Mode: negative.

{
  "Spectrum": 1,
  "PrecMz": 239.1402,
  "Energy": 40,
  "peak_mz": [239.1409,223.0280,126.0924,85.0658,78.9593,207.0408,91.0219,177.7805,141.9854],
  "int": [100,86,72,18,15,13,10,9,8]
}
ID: Best ion formula, uncertain: C12H19N2O3-. Observed at 739 s.

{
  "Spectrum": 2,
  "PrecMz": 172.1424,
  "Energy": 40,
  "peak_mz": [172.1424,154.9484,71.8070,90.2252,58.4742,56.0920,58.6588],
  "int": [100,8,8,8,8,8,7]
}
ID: Composition C10H19O2-; not identified further. The selected precursor is its M+1 isotope peak. Observed at 742 s.

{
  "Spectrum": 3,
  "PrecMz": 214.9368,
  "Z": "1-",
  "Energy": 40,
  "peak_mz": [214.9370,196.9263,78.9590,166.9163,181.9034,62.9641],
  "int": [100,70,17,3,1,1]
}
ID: Likely inorganic or metal-containing ion. (p = 0.80). Observed at 747 s.

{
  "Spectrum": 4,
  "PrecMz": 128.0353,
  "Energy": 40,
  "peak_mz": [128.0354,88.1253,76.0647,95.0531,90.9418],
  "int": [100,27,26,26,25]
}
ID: Best ion formula, uncertain: C5H6NO3-. Some main peaks are unassigned, so the spectrum may be mixed. Observed at 747 s.

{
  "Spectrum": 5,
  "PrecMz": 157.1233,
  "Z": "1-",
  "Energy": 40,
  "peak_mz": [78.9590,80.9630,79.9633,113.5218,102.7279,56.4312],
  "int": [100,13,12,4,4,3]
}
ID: Best ion formula, uncertain: C9H17O2-. Some main peaks are unassigned, so the spectrum may be mixed. The spectrum may be mixed. Observed at 750 s.

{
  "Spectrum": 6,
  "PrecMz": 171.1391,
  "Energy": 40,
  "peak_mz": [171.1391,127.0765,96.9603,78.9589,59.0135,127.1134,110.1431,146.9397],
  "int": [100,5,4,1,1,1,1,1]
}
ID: C10H19O2-; most likely C10H20O2 as [M-H]-. No structure assigned. Observed at 755 s.

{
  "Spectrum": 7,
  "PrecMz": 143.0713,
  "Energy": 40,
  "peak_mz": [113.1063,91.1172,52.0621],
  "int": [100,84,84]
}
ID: Best ion formula, uncertain: C7H11O3-. The spectrum may be mixed. Observed at 760 s.

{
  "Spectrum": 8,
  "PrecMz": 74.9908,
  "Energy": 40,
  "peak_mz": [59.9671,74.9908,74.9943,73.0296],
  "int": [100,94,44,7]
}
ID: C2H3OS-; most likely C2H4OS as [M-H]-. No structure assigned. (p = 0.88) The spectrum may be mixed. Observed at 764 s.
Candidates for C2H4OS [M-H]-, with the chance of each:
- 43% Thioacetic acid, CC(=O)S
- 57% none of these

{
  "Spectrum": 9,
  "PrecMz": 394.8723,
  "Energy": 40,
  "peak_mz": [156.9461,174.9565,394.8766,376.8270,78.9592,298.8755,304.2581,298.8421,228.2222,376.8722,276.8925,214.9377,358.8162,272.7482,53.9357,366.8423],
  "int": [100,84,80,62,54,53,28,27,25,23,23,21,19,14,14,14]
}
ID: Likely inorganic or metal-containing ion. (p = 0.80) The spectrum may be mixed. Observed at 765 s.

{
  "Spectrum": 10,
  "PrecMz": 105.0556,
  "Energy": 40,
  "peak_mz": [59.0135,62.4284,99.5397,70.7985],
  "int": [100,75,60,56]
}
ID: Best ion formula, uncertain: C4H9O3-. This ion alone may not settle the call. Some main peaks are unassigned, so the spectrum may be mixed. Observed at 766 s.

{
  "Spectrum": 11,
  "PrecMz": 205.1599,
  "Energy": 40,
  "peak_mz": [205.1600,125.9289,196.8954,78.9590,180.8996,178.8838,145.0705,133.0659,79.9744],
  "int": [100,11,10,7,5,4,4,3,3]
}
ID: Best ion formula, uncertain: C14H21O-. The call may need more than this one scan. Observed at 769 s.

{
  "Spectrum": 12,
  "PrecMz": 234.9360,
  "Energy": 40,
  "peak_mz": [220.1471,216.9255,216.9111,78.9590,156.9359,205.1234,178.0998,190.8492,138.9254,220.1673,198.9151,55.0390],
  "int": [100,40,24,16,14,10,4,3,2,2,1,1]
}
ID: Likely inorganic or metal-containing ion. (p = 0.80) The spectrum may be mixed. Observed at 770 s.

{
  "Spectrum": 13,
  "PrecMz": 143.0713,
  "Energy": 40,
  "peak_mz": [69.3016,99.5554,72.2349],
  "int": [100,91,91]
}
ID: Best ion formula, uncertain: C7H11O3-. This scan alone may not settle the call. The spectrum may be mixed. Observed at 772 s.

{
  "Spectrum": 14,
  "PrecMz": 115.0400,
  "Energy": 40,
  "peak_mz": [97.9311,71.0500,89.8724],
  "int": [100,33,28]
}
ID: C5H7O3-; most likely C5H8O3 as [M-H]-. No structure assigned. The spectrum may be mixed. Observed at 772 s.

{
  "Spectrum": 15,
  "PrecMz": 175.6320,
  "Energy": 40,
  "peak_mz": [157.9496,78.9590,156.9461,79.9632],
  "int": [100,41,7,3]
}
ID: Likely inorganic or metal-containing ion. (p = 0.80) The spectrum may be mixed. Observed at 773 s.

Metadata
Acquired on: Thermo Q Exactive HF-X Orbitrap
Run type: pooled QC
Method: negative ion data-dependent MS/MS
Sample: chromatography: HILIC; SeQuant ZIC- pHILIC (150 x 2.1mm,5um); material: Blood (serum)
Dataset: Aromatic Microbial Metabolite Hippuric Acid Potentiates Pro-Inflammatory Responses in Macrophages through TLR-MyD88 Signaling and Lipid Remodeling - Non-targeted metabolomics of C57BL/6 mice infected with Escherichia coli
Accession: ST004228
